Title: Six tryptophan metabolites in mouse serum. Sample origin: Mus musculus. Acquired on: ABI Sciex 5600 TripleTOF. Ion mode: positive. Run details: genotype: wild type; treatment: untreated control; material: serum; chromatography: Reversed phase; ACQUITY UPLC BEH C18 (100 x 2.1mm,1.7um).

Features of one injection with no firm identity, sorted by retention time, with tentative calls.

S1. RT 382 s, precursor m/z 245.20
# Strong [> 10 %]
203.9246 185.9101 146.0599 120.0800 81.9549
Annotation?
Likely inorganic or metal-containing ion. This scan alone may not settle the call. Estimated probability 0.78.

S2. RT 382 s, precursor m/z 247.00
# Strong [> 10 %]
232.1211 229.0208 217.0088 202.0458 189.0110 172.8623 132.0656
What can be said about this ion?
Likely inorganic or metal-containing ion. This scan alone may not settle the call. Estimated probability 0.78.

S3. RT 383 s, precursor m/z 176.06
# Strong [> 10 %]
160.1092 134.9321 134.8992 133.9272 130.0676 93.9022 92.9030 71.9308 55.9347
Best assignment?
Likely inorganic or metal-containing ion. This scan alone may not settle the call. Estimated probability 0.78.
